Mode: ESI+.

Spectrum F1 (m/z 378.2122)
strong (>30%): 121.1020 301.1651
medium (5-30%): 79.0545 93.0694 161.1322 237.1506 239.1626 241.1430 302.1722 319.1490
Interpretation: Ion formula probably C17H32NO8+. This scan alone may not settle the call. Elutes at 276 s.
Peaks:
m/z 301.1651 C15H25O6+ loss of C2H7NO2
m/z 241.1430 C13H21O4+ loss of C4H11NO4
m/z 239.1626 C14H23O3+ loss of C3H9NO5
m/z 161.1322 C12H17+
m/z 93.0694 C7H9+
m/z 79.0545 C6H7+

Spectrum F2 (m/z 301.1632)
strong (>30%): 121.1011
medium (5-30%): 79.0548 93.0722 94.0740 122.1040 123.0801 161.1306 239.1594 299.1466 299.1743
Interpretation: The ion is C15H25O6+. This scan alone may not settle the call. Elutes at 277 s.
Peaks:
m/z 123.0801 C8H11O+ loss of C7H14O5
m/z 121.1011 C9H13+ loss of C6H12O6
m/z 79.0548 C6H7+

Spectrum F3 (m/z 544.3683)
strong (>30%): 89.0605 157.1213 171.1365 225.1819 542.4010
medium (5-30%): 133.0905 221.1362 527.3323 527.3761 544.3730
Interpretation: By mass alone: 89.0605 C4H9O2+. Commonly read as 89.0605 (polyethylene glycol unit), though other structures fit. Elutes at 277 s.

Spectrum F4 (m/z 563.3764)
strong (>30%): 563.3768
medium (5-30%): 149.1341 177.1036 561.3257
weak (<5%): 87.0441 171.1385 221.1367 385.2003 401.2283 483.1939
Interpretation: Ion formula probably C27H56NaO10+. Another ion of the same compound would help confirm this. Elutes at 279 s.

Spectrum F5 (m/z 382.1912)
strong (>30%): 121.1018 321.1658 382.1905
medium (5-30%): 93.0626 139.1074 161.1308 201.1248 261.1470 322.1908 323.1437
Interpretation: Ion formula probably C22H25FN3O2+. This scan alone may not settle the call. Elutes at 280 s.

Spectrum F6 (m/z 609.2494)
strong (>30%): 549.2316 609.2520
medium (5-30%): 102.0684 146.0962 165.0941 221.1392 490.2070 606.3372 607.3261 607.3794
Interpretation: Ion formula probably C28H42NaO13+. This scan alone may not settle the call. Elutes at 281 s.

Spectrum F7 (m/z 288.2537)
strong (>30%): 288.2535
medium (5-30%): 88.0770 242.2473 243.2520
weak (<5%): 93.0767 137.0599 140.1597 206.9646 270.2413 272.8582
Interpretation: Likely formula C16H33NO3 ([M+H]+, ion C16H34NO3+). Elutes at 282 s.

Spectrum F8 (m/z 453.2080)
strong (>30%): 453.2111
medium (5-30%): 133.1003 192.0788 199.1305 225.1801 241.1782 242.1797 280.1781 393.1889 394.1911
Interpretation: Ion formula probably C21H34NaO9+. This scan alone may not settle the call. Elutes at 282 s.

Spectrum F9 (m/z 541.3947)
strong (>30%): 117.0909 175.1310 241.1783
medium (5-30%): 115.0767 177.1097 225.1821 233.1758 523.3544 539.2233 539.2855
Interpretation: Ion formula probably C27H57O10+. This scan alone may not settle the call. Much of the strong signal is not assigned to this ion. Elutes at 283 s.

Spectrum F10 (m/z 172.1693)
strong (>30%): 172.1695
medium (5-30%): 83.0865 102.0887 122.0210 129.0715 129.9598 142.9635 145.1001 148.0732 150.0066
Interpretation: Ion formula probably C10H22NO+. Elutes at 284 s.

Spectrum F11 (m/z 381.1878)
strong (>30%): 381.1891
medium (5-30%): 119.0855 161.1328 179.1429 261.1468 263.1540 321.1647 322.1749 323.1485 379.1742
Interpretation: Ion formula probably C18H30NaO7+. Elutes at 285 s.
Peaks:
m/z 381.1891 precursor
m/z 321.1647 C16H26NaO5+ loss of C2H4O2
m/z 179.1429 C12H19O+
m/z 161.1328 C12H17+
m/z 119.0855 C9H11+

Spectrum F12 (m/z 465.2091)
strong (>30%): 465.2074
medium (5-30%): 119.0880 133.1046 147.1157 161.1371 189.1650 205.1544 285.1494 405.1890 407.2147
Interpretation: Ion formula probably C22H34NaO9+. This scan alone may not settle the call. Elutes at 286 s.

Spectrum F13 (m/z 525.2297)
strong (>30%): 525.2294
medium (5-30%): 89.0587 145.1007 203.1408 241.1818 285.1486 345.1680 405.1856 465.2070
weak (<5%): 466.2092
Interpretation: Ion formula probably C24H38NaO11+. Elutes at 288 s.
Peaks:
m/z 525.2294 precursor
m/z 465.2070 C22H34NaO9+ loss of C2H4O2
m/z 405.1856 C20H30NaO7+ loss of C4H8O4
m/z 345.1680 C18H26NaO5+ loss of C6H12O6
m/z 285.1486 C18H21O3+
m/z 203.1408 C12H20NaO+
m/z 145.1007 C11H13+
m/z 89.0587 C4H9O2+

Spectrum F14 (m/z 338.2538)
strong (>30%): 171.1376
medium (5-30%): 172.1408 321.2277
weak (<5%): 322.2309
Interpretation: [M+NH4]+ of C16H32O6, probably 2-[2-[2-(2-hydroxyethoxy)ethoxy]ethoxy]ethyl octanoate, CCCCCCCC(=O)OCCOCCOCCOCCO. Class: Fatty Acyls. Elutes at 289 s.
Possible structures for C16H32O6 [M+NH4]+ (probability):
2-[2-[2-(2-hydroxyethoxy)ethoxy]ethoxy]ethyl octanoate, CCCCCCCC(=O)OCCOCCOCCOCCO (0.70)
CCCCC(CC)C(=O)OCCOCCOCCOCCO (0.04)
something else (0.26)
Peaks:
m/z 321.2277 C16H33O6+ loss of NH3
m/z 171.1376 C10H19O2+ from *CCOC(=O)CCCCCCC

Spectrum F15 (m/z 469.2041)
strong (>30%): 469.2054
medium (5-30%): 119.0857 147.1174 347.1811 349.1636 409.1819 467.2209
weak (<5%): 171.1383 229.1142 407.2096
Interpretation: Ion formula probably C21H34NaO10+. Elutes at 291 s.
Peaks:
m/z 469.2054 precursor
m/z 409.1819 C19H30NaO8+ loss of C2H4O2
m/z 347.1811 C18H28NaO5+ loss of C3H6O5
m/z 171.1383 C10H19O2+
m/z 147.1174 C11H15+
m/z 119.0857 C9H11+

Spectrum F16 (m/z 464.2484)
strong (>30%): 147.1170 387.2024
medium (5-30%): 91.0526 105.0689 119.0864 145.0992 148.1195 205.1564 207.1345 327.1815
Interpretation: Ion formula probably C21H38NO10+. Elutes at 291 s.
Peaks:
m/z 387.2024 C19H31O8+ loss of C2H7NO2
m/z 147.1170 C11H15+
m/z 105.0689 C8H9+

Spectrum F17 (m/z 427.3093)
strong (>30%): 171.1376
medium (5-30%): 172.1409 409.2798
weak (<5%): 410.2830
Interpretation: Tentative formulas, best first: C22H43N4O2S+, score 0.19. Elutes at 294 s.

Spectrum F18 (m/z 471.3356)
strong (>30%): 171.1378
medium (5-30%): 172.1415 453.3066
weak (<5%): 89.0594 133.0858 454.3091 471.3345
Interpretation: Tentative formulas, best first: C24H47N4O3S+, score 0.12. Elutes at 295 s.

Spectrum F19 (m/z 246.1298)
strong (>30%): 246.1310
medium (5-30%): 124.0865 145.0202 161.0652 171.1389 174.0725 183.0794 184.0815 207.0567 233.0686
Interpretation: Unassigned. Elutes at 295 s.

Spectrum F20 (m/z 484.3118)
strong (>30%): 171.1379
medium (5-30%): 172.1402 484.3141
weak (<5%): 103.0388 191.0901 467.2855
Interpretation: [M+NH4]+ of C22H42O10, probably CCCCCCCC(=O)OCCOCCOCCOCCOCCOCCOCC(=O)O. Class: Carboxylic acids and derivatives. Elutes at 297 s.
Possible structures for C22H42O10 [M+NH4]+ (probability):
CCCCCCCC(=O)OCCOCCOCCOCCOCCOCCOCC(=O)O (0.77)
something else (0.23)
Peaks:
m/z 484.3141 precursor
m/z 467.2855 C22H43O10+ loss of NH3
m/z 171.1379 C10H19O2+ from *CCOC(=O)CCCCCCC

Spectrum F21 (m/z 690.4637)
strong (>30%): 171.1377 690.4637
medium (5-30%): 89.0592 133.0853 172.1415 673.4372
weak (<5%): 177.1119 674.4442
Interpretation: [M+NH4]+ of C32H64O14, probably CCCCCCCC(=O)OCCOCCOCCOCCOCCOCCOCCOCCOCCOCCOCCOCCO. Class: Fatty Acyls. Elutes at 299 s.
Possible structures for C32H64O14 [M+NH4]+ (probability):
CCCCCCCC(=O)OCCOCCOCCOCCOCCOCCOCCOCCOCCOCCOCCOCCO (0.78)
something else (0.22)
Peaks:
m/z 690.4637 precursor
m/z 673.4372 C32H65O14+ loss of NH3
m/z 171.1377 C10H19O2+ from *CCOC(=O)CCCCCCC
m/z 89.0592 C4H9O2+ from *CCOCCO

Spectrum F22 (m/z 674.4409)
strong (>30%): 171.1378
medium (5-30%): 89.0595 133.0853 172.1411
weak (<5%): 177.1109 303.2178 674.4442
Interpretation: Tentative formulas, best first: C42H60NO6+, score 0.11. By mass alone: 89.0595 C4H9O2+. Elutes at 299 s.

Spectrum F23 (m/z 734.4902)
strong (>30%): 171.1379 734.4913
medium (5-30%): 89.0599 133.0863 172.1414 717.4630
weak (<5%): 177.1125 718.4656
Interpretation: [M+NH4]+ of C34H68O15, probably CCCCCCCC(=O)OCCOCCOCCOCCOCCOCCOCCOCCOCCOCCOCCOCCOCCO. Class: Fatty Acyls. Elutes at 301 s.
Possible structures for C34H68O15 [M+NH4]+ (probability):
CCCCCCCC(=O)OCCOCCOCCOCCOCCOCCOCCOCCOCCOCCOCCOCCOCCO (0.74)
CCCCC(CC)C(=O)OCCOCCOCCOCCOCCOCCOCCOCCOCCOCCOCCOCCOCCO (0.04)
something else (0.22)
Peaks:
m/z 734.4913 precursor
m/z 717.4630 C34H69O15+ loss of NH3
m/z 171.1379 C10H19O2+ from *CCOC(=O)CCCCCCC
m/z 89.0599 C4H9O2+ from *CCOCCO

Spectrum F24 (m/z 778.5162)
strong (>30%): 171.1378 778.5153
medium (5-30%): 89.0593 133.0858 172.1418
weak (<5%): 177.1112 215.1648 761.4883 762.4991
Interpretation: [M+NH4]+ of C36H72O16, probably CCCCCCCC(=O)OCCOCCOCCOCCOCCOCCOCCOCCOCCOCCOCCOCCOCCOCCO. Class: Fatty Acyls. Elutes at 302 s.
Possible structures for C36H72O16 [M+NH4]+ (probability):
CCCCCCCC(=O)OCCOCCOCCOCCOCCOCCOCCOCCOCCOCCOCCOCCOCCOCCO (0.72)
CCCCC(CC)C(=O)OCCOCCOCCOCCOCCOCCOCCOCCOCCOCCOCCOCCOCCOCCO (0.04)
something else (0.24)
Peaks:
m/z 778.5153 precursor
m/z 761.4883 C36H73O16+ loss of NH3
m/z 171.1378 C10H19O2+ from *CCOC(=O)CCCCCCC
m/z 89.0593 C4H9O2+ from *CCOCCO

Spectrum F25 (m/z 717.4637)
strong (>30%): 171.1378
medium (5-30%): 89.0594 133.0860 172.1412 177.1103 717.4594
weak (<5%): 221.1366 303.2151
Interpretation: [M+H]+ of C34H68O15, probably CCCCCCCC(=O)OCCOCCOCCOCCOCCOCCOCCOCCOCCOCCOCCOCCOCCO. Class: Fatty Acyls. Elutes at 302 s.
Possible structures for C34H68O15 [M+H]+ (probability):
CCCCCCCC(=O)OCCOCCOCCOCCOCCOCCOCCOCCOCCOCCOCCOCCOCCO (0.75)
something else (0.25)
Peaks:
m/z 717.4594 precursor
m/z 171.1378 C10H19O2+ from *CCOC(=O)CCCCCCC
m/z 89.0594 C4H9O2+ from *CCOCCO

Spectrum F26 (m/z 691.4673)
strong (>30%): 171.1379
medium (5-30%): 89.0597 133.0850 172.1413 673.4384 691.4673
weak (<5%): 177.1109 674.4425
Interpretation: [M+NH4]+ of C32H64O14, probably CCCCCCCC(=O)OCCOCCOCCOCCOCCOCCOCCOCCOCCOCCOCCOCCO. Class: Fatty Acyls. What was isolated is the M+1 isotope of that ion. Elutes at 302 s.

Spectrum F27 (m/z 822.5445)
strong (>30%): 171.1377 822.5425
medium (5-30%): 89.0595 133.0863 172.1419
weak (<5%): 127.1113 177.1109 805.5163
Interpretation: [M+NH4]+ of C38H76O17, probably CCCCCCCC(=O)OCCOCCOCCOCCOCCOCCOCCOCCOCCOCCOCCOCCOCCOCCOCCO. Elutes at 302 s.
Possible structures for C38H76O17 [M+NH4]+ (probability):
CCCCCCCC(=O)OCCOCCOCCOCCOCCOCCOCCOCCOCCOCCOCCOCCOCCOCCOCCO (0.73)
CCCCC(CC)C(=O)OCCOCCOCCOCCOCCOCCOCCOCCOCCOCCOCCOCCOCCOCCOCCO (0.04)
something else (0.23)
Peaks:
m/z 822.5425 precursor
m/z 805.5163 C38H77O17+ loss of NH3
m/z 171.1377 C10H19O2+ from *CCOC(=O)CCCCCCC
m/z 89.0595 C4H9O2+ from *CCOCCO

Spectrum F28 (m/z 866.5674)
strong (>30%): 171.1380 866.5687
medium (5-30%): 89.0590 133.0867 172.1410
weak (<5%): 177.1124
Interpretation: [M+NH4]+ of C40H80O18, probably CCCCCCCC(=O)OCCOCCOCCOCCOCCOCCOCCOCCOCCOCCOCCOCCOCCOCCOCCOCCO. Class: Fatty Acyls. Elutes at 303 s.
Possible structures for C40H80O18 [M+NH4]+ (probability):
CCCCCCCC(=O)OCCOCCOCCOCCOCCOCCOCCOCCOCCOCCOCCOCCOCCOCCOCCOCCO (0.73)
something else (0.27)
Peaks:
m/z 866.5687 precursor
m/z 171.1380 C10H19O2+ from *CCOC(=O)CCCCCCC
m/z 89.0590 C4H9O2+ from *CCOCCO

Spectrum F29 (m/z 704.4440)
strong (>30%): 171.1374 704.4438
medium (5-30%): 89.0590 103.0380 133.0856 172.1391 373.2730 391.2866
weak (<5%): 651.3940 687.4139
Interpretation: Tentatively CCCCCCCC(=O)OCCOCCOCCOCCOCCOCCOCCOCCOCCOCCOCCOCC(=O)O (C32H62O15, [M+NH4]+). Elutes at 303 s.
Possible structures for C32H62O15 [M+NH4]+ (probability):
CCCCCCCC(=O)OCCOCCOCCOCCOCCOCCOCCOCCOCCOCCOCCOCC(=O)O (0.51)
CCCCCCCC(=O)OCCOC(=O)COCCOCCOCCOCCOCCOCCOCCOCCOCCOCCO (in silico) (0.03)
something else (0.46)
Peaks:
m/z 704.4438 precursor
m/z 687.4139 C32H63O15+ loss of NH3
m/z 651.3940 C32H59O13+ loss of 2 H2O + NH3
m/z 373.2730 C24H37O3+
m/z 171.1374 C10H19O2+
m/z 103.0380 C4H7O3+
m/z 89.0590 C4H9O2+

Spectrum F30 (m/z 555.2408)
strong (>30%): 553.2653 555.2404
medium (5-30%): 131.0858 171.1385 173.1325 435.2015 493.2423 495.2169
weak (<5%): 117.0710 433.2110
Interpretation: Ion formula probably C25H40NaO12+. Another ion of the same compound would help confirm this. Elutes at 304 s.
Peaks:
m/z 555.2404 precursor
m/z 495.2169 C23H36NaO10+ loss of C2H4O2
m/z 493.2423 C24H38NaO9+ loss of CH2O3
m/z 435.2015 C23H31O8+ loss of C2H9NaO4
m/z 173.1325 C13H17+
m/z 171.1385 C10H19O2+
m/z 131.0858 C10H11+

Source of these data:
Organism: Homo sapiens
Instrument: maXis
Study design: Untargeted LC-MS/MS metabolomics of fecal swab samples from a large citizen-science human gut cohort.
Clinical group: healthy
Extract: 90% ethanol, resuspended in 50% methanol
Material: feces
Project: AmericanGut3K dataset
